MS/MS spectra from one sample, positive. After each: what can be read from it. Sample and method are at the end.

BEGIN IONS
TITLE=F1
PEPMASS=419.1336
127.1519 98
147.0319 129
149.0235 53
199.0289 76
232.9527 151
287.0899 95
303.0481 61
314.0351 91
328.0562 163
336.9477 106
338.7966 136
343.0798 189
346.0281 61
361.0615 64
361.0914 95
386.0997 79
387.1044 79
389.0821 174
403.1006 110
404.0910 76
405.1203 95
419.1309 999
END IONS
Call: C21H23O9+; most likely C21H22O9 as [M+H]+. No structure assigned. Class: Flavonoids. Confidence 0.88. RT = 5.7 min.
Chance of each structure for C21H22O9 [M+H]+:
Natsudaidain, COc1ccc(-c2oc3c(OC)c(OC)c(OC)c(OC)c3c(=O)c2O)cc1OC 0.19
COc1cc(-c2oc3cc(OC)c(OC)c(OC)c3c(=O)c2O)cc(OC)c1OC 0.05
5-Hydroxy-3,6,7,2',4',5'-hexamethoxyflavone, COc1cc(OC)c(-c2oc3cc(OC)c(OC)c(O)c3c(=O)c2OC)cc1OC 0.04
8-Hydroxy-3,5,7,3',4',5'-hexamethoxyflavone, COc1cc(-c2oc3c(O)c(OC)cc(OC)c3c(=O)c2OC)cc(OC)c1OC 0.04
something else 0.68
Fragment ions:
149.0235 = C8H5O3+
287.0899 = C16H15O5+
303.0481 = C15H11O7+
343.0798 = C18H15O7+ loss of C3H8O2
361.0914 = C18H17O8+ loss of C3H6O
387.1044 = C20H19O8+ loss of CH4O
389.0821 = C19H17O9+ loss of C2H6
403.1006 = C20H19O9+ loss of CH4
405.1203 = C20H21O9+ loss of CH2
419.1309 = C21H23O9+ (precursor)

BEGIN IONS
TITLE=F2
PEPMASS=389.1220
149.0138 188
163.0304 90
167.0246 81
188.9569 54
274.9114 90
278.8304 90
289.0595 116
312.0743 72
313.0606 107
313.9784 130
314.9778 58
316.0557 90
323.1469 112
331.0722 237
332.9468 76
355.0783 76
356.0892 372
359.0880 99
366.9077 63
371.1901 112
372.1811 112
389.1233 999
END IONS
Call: The ion is C20H21O8+. This scan alone may not settle the call. RT = 5.9 min

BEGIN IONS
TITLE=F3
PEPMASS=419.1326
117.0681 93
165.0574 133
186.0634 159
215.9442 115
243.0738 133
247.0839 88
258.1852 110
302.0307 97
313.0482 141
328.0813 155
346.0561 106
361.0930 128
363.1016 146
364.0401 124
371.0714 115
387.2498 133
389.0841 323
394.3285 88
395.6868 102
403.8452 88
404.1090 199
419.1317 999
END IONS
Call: The ion is C21H23O9+. This scan alone may not settle the call. RT = 5.7 min

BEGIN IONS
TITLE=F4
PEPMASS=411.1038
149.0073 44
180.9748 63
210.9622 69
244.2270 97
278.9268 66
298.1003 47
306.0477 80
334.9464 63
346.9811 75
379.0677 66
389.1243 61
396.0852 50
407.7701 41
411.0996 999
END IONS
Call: Ion formula probably C20H20NaO8+. This scan alone may not settle the call. RT = 6.0 min

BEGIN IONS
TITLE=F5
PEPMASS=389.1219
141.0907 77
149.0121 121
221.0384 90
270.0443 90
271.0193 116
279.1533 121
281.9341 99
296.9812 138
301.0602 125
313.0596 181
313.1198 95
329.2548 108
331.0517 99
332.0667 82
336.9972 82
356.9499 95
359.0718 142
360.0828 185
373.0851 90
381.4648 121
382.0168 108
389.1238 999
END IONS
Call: Ion formula probably C20H21O8+. This scan alone may not settle the call. RT = 5.9 min

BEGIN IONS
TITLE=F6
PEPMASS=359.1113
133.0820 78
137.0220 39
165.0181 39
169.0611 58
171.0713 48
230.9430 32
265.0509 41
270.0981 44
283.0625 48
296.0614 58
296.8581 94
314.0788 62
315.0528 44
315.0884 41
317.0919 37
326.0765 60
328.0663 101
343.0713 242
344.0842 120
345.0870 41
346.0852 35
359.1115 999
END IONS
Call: Ion formula probably C19H19O7+. This scan alone may not settle the call. RT = 5.8 min

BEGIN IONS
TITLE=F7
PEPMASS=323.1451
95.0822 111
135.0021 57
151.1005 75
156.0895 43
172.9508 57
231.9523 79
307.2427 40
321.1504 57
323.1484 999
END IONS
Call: The ion is C15H24NaO6+. Another ion of the same compound would help confirm this. RT = 5.9 min

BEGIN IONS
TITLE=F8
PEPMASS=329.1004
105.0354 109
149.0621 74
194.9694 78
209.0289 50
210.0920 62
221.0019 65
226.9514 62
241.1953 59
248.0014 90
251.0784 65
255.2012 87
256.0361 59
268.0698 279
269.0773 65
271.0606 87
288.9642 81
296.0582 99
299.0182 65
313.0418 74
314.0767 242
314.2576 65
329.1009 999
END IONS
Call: The ion is C18H17O6+. This scan alone may not settle the call. RT = 6.1 min

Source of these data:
Organism: Citrus sinensis
Acquired on: maXis 4G
This injection: material: leaf; extract: ethanol (100%)
Data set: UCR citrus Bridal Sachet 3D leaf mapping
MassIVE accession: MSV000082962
